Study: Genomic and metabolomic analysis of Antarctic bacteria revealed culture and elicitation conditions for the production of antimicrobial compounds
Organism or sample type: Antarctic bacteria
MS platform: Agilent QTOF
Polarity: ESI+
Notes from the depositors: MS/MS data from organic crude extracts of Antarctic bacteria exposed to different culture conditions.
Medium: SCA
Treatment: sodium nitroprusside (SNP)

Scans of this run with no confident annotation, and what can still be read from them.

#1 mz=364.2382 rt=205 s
364.2401:100% <C23H30N3O+ precursor>
264.1145:80% <C16H14N3O+>
349.2144:75%
251.1048:37%
252.1101:28% <C15H14N3O+>
265.1205:28%
292.1447:26% <C18H18N3O+>
278.1263:24% <C17H16N3O+>
306.1609:23% <C19H20N3O+>
348.2066:23% <C22H26N3O+>
118.0645:22% <C8H8N+>
266.1280:22% <C16H16N3O+>
187.0888:22%
264.1415:20%
279.1356:19%
211.0865:18% <C13H11N2O+>
321.1823:18%
320.1704:17%
ID: Best ion formula, uncertain: C23H30N3O+. This scan alone may not settle the call.

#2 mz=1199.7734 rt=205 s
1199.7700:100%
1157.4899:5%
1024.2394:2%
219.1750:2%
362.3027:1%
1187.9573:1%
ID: Best ion formula, uncertain: C73H108NaO12+. This scan alone may not settle the call.

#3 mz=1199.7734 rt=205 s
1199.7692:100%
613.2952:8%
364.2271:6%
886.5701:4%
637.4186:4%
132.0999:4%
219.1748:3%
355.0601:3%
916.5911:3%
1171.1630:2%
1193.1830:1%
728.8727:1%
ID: Composition C73H108NaO12+; not identified further. This scan alone may not settle the call.

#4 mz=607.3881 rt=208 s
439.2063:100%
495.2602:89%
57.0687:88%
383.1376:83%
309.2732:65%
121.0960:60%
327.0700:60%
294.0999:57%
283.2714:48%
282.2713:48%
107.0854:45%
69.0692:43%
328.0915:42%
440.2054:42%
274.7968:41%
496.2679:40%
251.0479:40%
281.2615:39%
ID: Best ion formula, uncertain: C38H56O4P+. This scan alone may not settle the call.

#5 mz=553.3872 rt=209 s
553.3889:100% <C30H58NaO5S+ precursor>
313.1778:14% <C15H30NaO3S+>
314.1854:5%
315.1808:3%
312.1735:2%
533.2933:1%
ID: Best ion formula, uncertain: C30H58NaO5S+.
Candidates for C30H58O5S [M+Na]+, with the chance of each: Didodecyl 3,3'-sulphinylbispropionate, CCCCCCCCCCCCOC(=O)CC[S+]([O-])CCC(=O)OCCCCCCCCCCCC, p=35%; none of these, p=65%

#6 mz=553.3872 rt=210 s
71.0863:100% <C5H11+>
89.0619:81%
471.3343:39%
87.0438:38% <C4H7O2+>
313.1763:17%
369.1720:10%
ID: [M+Na]+ of C33H54O5; a weak lead is vitamin e succinate, Cc1c(C)c2c(c(C)c1OC(=O)CCC(=O)O)CCC(C)(CCCC(C)CCCC(C)CCCC(C)C)O2 or something close to it. This scan alone may not settle the call.
Candidates for C33H54O5 [M+Na]+, with the chance of each: vitamin e succinate, Cc1c(C)c2c(c(C)c1OC(=O)CCC(=O)O)CCC(C)(CCCC(C)CCCC(C)CCCC(C)C)O2, p=69%; none of these, p=31%

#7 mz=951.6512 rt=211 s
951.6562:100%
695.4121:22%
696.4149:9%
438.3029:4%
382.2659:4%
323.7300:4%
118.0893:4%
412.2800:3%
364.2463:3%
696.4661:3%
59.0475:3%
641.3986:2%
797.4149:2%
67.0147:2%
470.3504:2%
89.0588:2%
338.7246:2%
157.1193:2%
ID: By mass alone: 89.0588 C4H9O2+, 59.0475 C3H7O+.

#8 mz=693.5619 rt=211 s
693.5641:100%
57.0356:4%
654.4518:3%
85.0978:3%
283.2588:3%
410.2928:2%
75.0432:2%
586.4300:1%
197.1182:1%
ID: Best ion formula, uncertain: C40H78NaO7+. This scan alone may not settle the call.

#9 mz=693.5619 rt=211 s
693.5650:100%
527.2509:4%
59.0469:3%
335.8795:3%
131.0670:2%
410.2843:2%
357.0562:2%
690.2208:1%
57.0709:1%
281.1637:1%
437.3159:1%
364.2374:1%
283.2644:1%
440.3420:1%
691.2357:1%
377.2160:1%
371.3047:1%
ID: Best ion formula, uncertain: C40H78NaO7+. This scan alone may not settle the call.

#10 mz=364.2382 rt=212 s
349.2148:100%
364.2383:100% <C23H30N3O+ precursor>
264.1124:81% <C16H14N3O+>
251.1077:56%
350.2153:44%
265.1220:44%
278.1310:41%
252.1102:31% <C15H14N3O+>
238.0978:31% <C14H12N3O+>
187.0852:30% <C11H11N2O+>
348.2124:27%
118.0646:27% <C8H8N+>
321.1790:23%
306.1660:22%
253.1122:19%
292.1440:19% <C18H18N3O+>
321.2139:17%
190.1570:17% <C13H20N+>
ID: Best ion formula, uncertain: C23H30N3O+. This scan alone may not settle the call.

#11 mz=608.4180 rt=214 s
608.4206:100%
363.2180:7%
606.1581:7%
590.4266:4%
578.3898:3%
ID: Best ion formula, uncertain: C36H60NNaO3P+. Another ion of the same compound would help confirm this.

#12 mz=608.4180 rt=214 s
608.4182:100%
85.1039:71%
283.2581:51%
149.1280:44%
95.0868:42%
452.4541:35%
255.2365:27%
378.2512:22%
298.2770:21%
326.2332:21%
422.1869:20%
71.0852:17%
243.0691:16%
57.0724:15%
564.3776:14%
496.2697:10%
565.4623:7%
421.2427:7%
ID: Best ion formula, uncertain: C36H60NNaO3P+. Another ion of the same compound would help confirm this.

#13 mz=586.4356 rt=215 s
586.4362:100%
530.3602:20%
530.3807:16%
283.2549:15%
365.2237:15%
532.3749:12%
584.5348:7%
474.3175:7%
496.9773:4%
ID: Best ion formula, uncertain: C36H61NO3P+. This scan alone may not settle the call.

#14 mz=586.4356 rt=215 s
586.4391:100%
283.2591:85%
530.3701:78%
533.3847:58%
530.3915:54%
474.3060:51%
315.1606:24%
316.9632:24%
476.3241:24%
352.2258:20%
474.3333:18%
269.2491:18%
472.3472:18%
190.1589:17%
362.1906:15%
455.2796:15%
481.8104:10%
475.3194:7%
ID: Best ion formula, uncertain: C36H61NO3P+. This scan alone may not settle the call.

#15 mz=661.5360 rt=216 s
661.5356:100% <C39H74NaO6+ precursor>
321.2418:10%
311.2915:6% <C20H39O2+>
108.0865:4%
206.1133:4%
309.2737:4% <C18H38NaO2+>
322.2444:3%
495.2634:3%
379.2816:3%
377.2645:3% <C21H38NaO4+>
658.6976:2%
383.1373:2%
351.7210:2%
71.0859:2% <C5H11+>
77.0366:2%
57.0736:2%
378.2620:2%
83.0865:2% <C6H11+>
ID: Best ion formula, uncertain: C39H74NaO6+. This scan alone may not settle the call.
